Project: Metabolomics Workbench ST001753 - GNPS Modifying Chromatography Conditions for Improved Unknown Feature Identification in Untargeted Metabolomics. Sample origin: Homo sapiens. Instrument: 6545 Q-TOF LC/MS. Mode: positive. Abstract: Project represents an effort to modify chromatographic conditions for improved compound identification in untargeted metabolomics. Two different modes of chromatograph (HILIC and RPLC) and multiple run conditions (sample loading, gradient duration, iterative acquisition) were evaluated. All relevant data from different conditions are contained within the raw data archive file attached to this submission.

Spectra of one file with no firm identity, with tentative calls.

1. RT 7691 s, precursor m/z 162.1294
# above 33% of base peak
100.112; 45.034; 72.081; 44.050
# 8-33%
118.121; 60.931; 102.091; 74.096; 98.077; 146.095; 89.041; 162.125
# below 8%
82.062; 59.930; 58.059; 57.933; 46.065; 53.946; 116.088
Low-mass fragments fit 100.112 C6H14N+, 74.096 C4H12N+, 72.081 C4H10N+, 44.050 C2H6N+.

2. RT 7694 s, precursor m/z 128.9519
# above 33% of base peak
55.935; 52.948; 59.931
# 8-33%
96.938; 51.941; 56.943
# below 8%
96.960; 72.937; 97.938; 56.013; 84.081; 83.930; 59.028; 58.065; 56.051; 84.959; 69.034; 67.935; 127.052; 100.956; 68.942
Reads as inorganic or metal-containing ion. Estimated probability 0.80.

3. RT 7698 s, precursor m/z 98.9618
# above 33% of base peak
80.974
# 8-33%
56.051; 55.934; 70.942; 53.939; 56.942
Reads as inorganic or metal-containing ion. Estimated probability 0.80.

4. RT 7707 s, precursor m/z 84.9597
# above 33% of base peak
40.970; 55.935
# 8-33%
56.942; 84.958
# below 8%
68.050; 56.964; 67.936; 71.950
Reads as inorganic or metal-containing ion. Estimated probability 0.80.

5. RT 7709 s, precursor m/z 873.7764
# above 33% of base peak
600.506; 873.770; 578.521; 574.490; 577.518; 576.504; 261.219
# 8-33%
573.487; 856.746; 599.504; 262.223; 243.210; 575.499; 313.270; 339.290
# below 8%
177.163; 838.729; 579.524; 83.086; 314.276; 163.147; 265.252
Precursor loses NH3 to 856.746. Low-mass fragments fit 83.086 C6H11+.

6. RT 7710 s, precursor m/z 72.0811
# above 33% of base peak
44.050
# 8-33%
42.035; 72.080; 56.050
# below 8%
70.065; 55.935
Best ion formula, uncertain: C4H10N+. Estimated probability 0.59.
Peak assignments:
42.035 C2H4N+ (loss of C2H6)
44.050 C2H6N+ (loss of C2H4)
56.050 C3H6N+ (loss of CH4)
72.080 C4H10N+ precursor

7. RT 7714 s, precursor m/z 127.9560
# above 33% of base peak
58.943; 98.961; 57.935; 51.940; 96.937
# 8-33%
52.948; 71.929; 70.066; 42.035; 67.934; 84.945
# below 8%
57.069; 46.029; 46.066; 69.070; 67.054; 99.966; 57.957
Reads as inorganic or metal-containing ion. Estimated probability 0.80.

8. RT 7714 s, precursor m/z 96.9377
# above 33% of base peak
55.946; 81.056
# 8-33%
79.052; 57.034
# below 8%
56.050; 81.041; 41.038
No annotation.

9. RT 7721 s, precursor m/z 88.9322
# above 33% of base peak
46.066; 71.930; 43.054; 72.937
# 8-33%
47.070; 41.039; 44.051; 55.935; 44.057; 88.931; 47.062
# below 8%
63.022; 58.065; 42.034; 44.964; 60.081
Likely iron adduct ion: FeHO2+. Estimated probability 0.97.

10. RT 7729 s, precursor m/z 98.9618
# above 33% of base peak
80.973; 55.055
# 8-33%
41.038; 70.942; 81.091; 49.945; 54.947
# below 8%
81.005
Reads as inorganic or metal-containing ion. Estimated probability 0.80.

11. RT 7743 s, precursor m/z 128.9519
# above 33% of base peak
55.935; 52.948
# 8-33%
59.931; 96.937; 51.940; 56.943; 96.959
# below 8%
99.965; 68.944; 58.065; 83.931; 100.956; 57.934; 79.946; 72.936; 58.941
Reads as inorganic or metal-containing ion. Estimated probability 0.80.

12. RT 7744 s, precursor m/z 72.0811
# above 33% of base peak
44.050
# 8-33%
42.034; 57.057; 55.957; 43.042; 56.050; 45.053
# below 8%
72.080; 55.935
Best ion formula, uncertain: C4H10N+. Estimated probability 0.64.
Peak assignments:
42.034 C2H4N+ (loss of C2H6)
44.050 C2H6N+ (loss of C2H4)
56.050 C3H6N+ (loss of CH4)
72.080 C4H10N+ precursor

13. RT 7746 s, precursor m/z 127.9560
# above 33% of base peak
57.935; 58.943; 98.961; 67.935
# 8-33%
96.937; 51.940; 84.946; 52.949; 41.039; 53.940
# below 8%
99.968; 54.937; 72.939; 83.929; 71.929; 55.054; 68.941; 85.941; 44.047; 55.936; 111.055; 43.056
Reads as inorganic or metal-containing ion. Estimated probability 0.80.

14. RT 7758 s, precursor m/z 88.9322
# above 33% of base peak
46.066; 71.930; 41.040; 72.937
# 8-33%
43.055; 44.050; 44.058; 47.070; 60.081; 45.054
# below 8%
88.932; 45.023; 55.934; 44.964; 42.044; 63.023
Likely iron adduct ion: FeHO2+. Estimated probability 0.97.

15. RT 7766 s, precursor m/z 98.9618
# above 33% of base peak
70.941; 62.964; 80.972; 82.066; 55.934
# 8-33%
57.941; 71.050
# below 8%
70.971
Reads as inorganic or metal-containing ion. Estimated probability 0.80.

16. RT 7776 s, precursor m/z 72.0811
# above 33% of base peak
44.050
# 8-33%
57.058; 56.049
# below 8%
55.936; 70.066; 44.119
Ion C4H10N+, likely [M+H]+ of C4H9N; structure open. Estimated probability 0.81.
Candidates, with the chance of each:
1,1-dimethylaziridinium, C[N+]1(C)CC1 as [M]+, p=7%
N-methylprop-2-en-1-amine, C=CCNC as [M+H]+, p=3%
N-methylcyclopropanamine, CNC1CC1 as [M+H]+, p=3%
not listed, p=87%
Peak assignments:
44.050 C2H6N+ (loss of C2H4)
56.049 C3H6N+ (loss of CH4)

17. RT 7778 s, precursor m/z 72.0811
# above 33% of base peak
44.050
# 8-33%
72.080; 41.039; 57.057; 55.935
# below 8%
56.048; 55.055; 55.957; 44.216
Best ion formula, uncertain: C4H10N+. Estimated probability 0.59.
Peak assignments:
41.039 C3H5+ (loss of CH5N)
44.050 C2H6N+ (loss of C2H4)
55.055 C4H7+ (loss of NH3)
56.048 C3H6N+ (loss of CH4)
72.080 C4H10N+ precursor

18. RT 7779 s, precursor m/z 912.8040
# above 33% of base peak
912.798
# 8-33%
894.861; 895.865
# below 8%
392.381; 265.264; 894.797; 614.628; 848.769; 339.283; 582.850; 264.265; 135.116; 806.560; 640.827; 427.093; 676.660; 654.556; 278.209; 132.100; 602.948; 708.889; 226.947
Best ion formula, uncertain: C58H106NO6+.

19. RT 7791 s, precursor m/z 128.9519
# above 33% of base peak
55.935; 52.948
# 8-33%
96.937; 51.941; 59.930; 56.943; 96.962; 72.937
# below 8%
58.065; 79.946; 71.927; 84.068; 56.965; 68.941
Reads as inorganic or metal-containing ion. Estimated probability 0.80.

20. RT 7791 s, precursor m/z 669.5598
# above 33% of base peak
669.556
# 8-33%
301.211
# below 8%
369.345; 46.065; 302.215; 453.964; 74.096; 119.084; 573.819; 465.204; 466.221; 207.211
Low-mass fragments fit 74.096 C4H12N+, 46.065 C2H8N+.

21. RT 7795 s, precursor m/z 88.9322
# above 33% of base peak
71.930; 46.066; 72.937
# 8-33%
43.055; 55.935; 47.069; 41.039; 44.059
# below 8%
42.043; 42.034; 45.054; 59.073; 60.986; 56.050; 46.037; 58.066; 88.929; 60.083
Likely iron adduct ion: FeHO2+. Estimated probability 0.97.

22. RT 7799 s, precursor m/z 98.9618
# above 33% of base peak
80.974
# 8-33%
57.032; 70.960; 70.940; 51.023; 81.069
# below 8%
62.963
Reads as inorganic or metal-containing ion. Estimated probability 0.80.
